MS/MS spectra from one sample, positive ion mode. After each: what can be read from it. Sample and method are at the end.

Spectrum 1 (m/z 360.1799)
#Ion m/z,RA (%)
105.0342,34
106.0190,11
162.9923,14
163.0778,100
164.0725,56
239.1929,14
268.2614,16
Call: Composition C20H26NO5+; not identified further. A better scan would help confirm this. Much of the strong signal is not assigned to this ion. RT = 570 s

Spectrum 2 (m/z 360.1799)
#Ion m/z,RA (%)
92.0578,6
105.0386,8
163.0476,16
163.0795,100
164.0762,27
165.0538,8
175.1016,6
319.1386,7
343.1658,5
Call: Composition C20H26NO5+; not identified further. A better scan would help confirm this. Much of the strong signal is not assigned to this ion. RT = 548 s

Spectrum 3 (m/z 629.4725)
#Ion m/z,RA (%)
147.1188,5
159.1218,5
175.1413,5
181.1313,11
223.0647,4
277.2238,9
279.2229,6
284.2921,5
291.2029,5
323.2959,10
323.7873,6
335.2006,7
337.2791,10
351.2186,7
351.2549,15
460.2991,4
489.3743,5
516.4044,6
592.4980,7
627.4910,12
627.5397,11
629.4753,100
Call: Ion formula probably C37H66NaO6+. Another ion of the same compound would help confirm this. RT = 547 s

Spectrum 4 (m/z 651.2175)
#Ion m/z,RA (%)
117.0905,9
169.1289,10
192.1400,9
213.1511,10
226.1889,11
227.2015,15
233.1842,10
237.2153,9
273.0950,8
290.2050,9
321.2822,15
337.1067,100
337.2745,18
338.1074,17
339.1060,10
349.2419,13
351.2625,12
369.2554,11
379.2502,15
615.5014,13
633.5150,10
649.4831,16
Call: Composition C36H36NaO10+; not identified further. A better scan would help confirm this. RT = 554 s

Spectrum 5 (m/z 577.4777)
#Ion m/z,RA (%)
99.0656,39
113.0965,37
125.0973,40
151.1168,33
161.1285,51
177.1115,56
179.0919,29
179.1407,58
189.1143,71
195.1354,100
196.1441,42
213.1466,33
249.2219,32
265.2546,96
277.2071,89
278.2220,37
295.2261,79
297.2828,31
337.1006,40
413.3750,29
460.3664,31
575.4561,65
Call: Ion formula probably C36H65O5+. A better scan would help confirm this. RT = 561 s

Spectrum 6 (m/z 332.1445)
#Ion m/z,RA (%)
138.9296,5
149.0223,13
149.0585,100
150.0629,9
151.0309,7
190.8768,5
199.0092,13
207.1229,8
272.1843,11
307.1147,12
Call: Likely Diethylene glycol dibenzoate, O=C(OCCOCCOC(=O)c1ccccc1)c1ccccc1 (C18H18O5, [M+NH4]+). A better scan would help confirm this. RT = 560 s.
Peak formulas, by exact mass: 149.0585 C9H9O2+ loss of C9H13NO3; 149.0223 C8H5O3+ loss of C10H17NO2
Candidates for C18H18O5 [M+NH4]+, with the chance of each: Diethylene glycol dibenzoate, O=C(OCCOCCOC(=O)c1ccccc1)c1ccccc1 (0.72); not listed (0.28)

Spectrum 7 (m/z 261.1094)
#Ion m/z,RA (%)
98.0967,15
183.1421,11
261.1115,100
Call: Composition C13H18NaO4+; not identified further. Another ion of the same compound would help confirm this. RT = 549 s

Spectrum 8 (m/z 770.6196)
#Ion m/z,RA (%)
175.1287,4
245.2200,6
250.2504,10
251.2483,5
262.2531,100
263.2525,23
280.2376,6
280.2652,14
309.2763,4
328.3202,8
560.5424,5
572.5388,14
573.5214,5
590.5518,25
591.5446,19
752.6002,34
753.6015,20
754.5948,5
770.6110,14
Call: Ion C44H84NO9+, likely [M+H]+ of C44H83NO9; structure open. Class: Sphingolipids. A better scan would help confirm this. RT = 566 s.
Peak formulas, by exact mass: 770.6110 precursor; 752.6002 C44H82NO8+ loss of H2O; 591.5446 C42H71O+ loss of C2H13NO8; 590.5518 C38H72NO3+ loss of C6H12O6; 573.5214 C38H69O3+ loss of C6H15NO6; 572.5388 C38H70NO2+ loss of C6H14O7; 560.5424 C37H70NO2+; 328.3202 C20H42NO2+; 309.2763 C20H37O2+; 280.2652 C18H34NO+; 262.2531 C18H32N+; 250.2504 C17H32N+

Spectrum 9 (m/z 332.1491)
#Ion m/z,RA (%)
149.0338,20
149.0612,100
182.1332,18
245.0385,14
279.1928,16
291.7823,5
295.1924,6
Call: Ion formula probably C18H22NO5+. RT = 554 s.
Peak formulas, by exact mass: 149.0612 C9H9O2+ loss of C9H13NO3

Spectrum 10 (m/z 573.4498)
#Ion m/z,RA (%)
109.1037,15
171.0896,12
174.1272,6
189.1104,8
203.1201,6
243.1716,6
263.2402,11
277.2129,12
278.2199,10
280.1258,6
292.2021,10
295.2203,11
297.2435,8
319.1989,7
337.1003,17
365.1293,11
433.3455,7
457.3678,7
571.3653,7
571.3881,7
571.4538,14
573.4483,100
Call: Ion formula probably C34H62NaO5+. Another ion of the same compound would help confirm this. RT = 548 s

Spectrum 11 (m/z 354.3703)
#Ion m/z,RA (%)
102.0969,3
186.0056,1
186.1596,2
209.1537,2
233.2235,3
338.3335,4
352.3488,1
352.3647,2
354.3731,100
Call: Ion formula probably C23H48NO+. A better scan would help confirm this. RT = 552 s

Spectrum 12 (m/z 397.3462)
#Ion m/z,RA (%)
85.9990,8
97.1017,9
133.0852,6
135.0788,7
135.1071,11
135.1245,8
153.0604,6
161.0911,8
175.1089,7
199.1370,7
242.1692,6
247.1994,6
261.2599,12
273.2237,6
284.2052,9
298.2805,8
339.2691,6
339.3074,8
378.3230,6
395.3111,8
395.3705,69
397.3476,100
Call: Ion formula probably C28H45O+. A better scan would help confirm this. RT = 563 s

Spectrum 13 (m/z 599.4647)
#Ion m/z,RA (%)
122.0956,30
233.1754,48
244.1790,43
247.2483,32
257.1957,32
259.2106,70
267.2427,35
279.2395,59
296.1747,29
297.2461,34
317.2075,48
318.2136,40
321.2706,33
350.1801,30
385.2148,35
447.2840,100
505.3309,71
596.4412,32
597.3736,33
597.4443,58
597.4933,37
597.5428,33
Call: Ion formula probably C38H63O5+. A better scan would help confirm this. RT = 566 s

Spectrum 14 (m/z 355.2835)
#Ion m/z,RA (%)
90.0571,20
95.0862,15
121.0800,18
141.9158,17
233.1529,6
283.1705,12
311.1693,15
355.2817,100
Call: Ion formula probably C21H39O4+. A better scan would help confirm this. RT = 566 s

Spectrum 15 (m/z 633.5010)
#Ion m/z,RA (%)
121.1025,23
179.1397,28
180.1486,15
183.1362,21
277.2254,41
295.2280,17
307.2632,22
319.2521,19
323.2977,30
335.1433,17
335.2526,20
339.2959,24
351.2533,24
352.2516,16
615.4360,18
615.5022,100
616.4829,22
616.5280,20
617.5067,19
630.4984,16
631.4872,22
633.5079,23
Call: Ion formula probably C34H69N2O8+. RT = 562 s.
Peak formulas, by exact mass: 633.5079 precursor; 616.4829 C34H66NO8+ loss of NH3; 335.2526 C16H35N2O5+; 323.2977 C21H39O2+; 307.2632 C20H35O2+; 295.2280 C18H31O3+; 183.1362 C11H19O2+; 179.1397 C7H19N2O3+; 121.1025 C9H13+
Candidates for C34H68N2O8 [M+H]+, with the chance of each: rhizochalin, CC(N)C(O)CCCCCCCC(=O)CCCCCCCCCCCCCCC(OC1OC(CO)C(O)C(O)C1O)C(C)N (0.38); not listed (0.62)

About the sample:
Organism: Homo sapiens
Mass spectrometer: maXis
Extract: 80% methanol
Treatment: decomposition of donor body outdoors
Method: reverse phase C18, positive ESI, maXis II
Clinical group: deceased
Material: skin swab
Title: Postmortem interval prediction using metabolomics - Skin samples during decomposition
